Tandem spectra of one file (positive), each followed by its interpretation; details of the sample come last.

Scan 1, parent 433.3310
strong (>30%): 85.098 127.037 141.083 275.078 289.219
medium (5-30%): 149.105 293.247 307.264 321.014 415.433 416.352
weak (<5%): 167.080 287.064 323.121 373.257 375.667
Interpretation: Ion formula probably C27H45O4+. A better scan would help confirm this. Some main peaks are unassigned, so the spectrum may be mixed. Eluted at 77.0 min.

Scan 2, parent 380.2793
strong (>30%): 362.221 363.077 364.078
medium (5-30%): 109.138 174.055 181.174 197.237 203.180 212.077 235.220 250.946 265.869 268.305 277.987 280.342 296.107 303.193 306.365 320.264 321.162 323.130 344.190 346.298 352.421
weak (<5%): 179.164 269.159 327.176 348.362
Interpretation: Ion formula probably C22H38NO4+. Some main peaks are unassigned, so the spectrum may be mixed. Eluted at 77.1 min.

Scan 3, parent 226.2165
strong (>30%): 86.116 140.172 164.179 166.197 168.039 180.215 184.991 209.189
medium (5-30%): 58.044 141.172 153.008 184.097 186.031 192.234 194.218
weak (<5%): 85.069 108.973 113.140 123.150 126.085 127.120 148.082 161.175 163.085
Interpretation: Ion formula probably C14H28NO+. Some main peaks are unassigned, so the spectrum may be mixed. Eluted at 77.2 min.

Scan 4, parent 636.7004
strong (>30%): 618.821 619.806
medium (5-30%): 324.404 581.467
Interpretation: Reads as inorganic or metal-containing ion. Eluted at 77.5 min.

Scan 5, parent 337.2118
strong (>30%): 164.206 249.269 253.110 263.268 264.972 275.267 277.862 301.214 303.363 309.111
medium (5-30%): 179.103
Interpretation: C18H29N2O4+; most likely C18H28N2O4 as [M+H]+. No structure assigned. Some main peaks are unassigned, so the spectrum may be mixed. Eluted at 78.7 min.

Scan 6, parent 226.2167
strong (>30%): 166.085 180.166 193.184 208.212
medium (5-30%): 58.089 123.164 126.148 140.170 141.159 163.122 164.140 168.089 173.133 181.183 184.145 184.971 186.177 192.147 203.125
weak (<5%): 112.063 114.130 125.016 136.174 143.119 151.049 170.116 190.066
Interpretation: Ion formula probably C14H28NO+. This ion alone may not settle the call. Some main peaks are unassigned, so the spectrum may be mixed. Eluted at 79.2 min.

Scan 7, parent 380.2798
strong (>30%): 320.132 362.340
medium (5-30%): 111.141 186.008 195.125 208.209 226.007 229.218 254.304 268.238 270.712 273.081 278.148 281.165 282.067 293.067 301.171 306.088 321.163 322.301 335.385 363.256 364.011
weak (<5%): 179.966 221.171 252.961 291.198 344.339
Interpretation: Ion formula probably C22H38NO4+. Some main peaks are unassigned, so the spectrum may be mixed. Eluted at 79.2 min.

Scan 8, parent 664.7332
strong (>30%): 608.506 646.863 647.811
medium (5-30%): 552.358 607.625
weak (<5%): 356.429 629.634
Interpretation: Reads as inorganic or metal-containing ion. Eluted at 79.7 min.

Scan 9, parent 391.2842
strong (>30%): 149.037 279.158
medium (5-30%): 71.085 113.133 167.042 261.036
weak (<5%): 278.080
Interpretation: Ion formula probably C24H39O4+. Eluted at 80.4 min.

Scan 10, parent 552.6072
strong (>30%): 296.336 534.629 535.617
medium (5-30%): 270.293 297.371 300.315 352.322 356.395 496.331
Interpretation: Reads as inorganic or metal-containing ion. Eluted at 80.5 min.

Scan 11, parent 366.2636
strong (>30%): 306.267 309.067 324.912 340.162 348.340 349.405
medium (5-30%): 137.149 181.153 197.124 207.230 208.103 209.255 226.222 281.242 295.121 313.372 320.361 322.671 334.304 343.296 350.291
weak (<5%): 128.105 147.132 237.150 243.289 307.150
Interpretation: Ion formula probably C21H36NO4+. A better scan would help confirm this. Some main peaks are unassigned, so the spectrum may be mixed. Eluted at 81.1 min.

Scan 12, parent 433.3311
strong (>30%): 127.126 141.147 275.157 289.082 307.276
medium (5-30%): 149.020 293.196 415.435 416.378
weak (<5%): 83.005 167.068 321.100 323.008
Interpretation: The ion is C27H45O4+. A better scan would help confirm this. Some main peaks are unassigned, so the spectrum may be mixed. Eluted at 81.2 min.

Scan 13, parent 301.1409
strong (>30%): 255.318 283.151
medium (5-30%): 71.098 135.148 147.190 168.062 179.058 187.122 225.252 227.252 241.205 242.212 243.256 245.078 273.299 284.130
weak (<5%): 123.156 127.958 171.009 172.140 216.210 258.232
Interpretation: Ion formula probably C16H22NaO4+. Some main peaks are unassigned, so the spectrum may be mixed. Eluted at 81.7 min.

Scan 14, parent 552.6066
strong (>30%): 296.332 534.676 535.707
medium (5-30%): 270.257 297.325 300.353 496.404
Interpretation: Reads as inorganic or metal-containing ion. A better scan would help confirm this. Eluted at 82.7 min.

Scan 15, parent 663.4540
strong (>30%): 495.266 [C30H40O4P+ (loss of C12H24)] 551.329 [C34H48O4P+ (loss of C8H16)] 607.393 [C38H56O4P+ (loss of C4H8)]
medium (5-30%): 663.455 [C42H64O4P+ precursor]
weak (<5%): 439.204 [C26H32O4P+]
Interpretation: Likely Tris(2,4-di-tert-butylphenyl)phosphate, CC(C)(C)c1ccc(OP(=O)(Oc2ccc(C(C)(C)C)cc2C(C)(C)C)Oc2ccc(C(C)(C)C)cc2C(C)(C)C)c(C(C)(C)C)c1 or a close isomer (C42H63O4P, [M+H]+). Eluted at 82.9 min.
Chance of each structure for C42H63O4P [M+H]+: Tris(2,4-di-tert-butylphenyl)phosphate, CC(C)(C)c1ccc(OP(=O)(Oc2ccc(C(C)(C)C)cc2C(C)(C)C)Oc2ccc(C(C)(C)C)cc2C(C)(C)C)c(C(C)(C)C)c1 (43%) | tris(3,5-ditert-butylphenyl) phosphate, CC(C)(C)c1cc(OP(=O)(Oc2cc(C(C)(C)C)cc(C(C)(C)C)c2)Oc2cc(C(C)(C)C)cc(C(C)(C)C)c2)cc(C(C)(C)C)c1 (4%) | none of these (53%)

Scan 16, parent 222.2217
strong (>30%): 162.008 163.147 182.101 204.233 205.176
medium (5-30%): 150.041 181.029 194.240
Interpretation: Ion formula probably C15H28N+. Some main peaks are unassigned, so the spectrum may be mixed. Eluted at 83.0 min.

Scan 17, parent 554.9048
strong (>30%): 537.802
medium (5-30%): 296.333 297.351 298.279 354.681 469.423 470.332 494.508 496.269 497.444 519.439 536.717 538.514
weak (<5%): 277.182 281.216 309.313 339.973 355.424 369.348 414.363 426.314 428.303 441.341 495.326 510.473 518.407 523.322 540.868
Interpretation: Reads as inorganic or metal-containing ion. A better scan would help confirm this. Eluted at 83.2 min.

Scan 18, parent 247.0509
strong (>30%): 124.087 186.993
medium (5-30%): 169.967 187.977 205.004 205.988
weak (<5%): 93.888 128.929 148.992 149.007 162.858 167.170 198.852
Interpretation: Losses from the precursor: C3H6 to 205.004, C3H9N to 187.977. Fragments with one fitting formula: 124.087 C6H10N3+. Formula: undetermined. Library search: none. Eluted at 83.3 min.

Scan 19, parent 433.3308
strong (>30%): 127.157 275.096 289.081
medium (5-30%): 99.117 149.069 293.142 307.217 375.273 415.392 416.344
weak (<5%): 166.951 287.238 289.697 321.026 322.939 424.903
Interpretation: Ion formula probably C27H45O4+. A better scan would help confirm this. Some main peaks are unassigned, so the spectrum may be mixed. Eluted at 83.4 min.

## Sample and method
Species: Homo sapiens
Mass spectrometer: LTQ Orbitrap Velos
Preparation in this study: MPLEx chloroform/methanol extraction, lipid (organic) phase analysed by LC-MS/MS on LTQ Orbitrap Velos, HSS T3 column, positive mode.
Sample metadata: extract: MPLEx chloroform phase (lipids); material: primary human microvascular endothelial cells; treatment: mock infection; time: 0 h; method: lipidomics, positive mode, HSS T3 column, LTQ Orbitrap Velos
Study: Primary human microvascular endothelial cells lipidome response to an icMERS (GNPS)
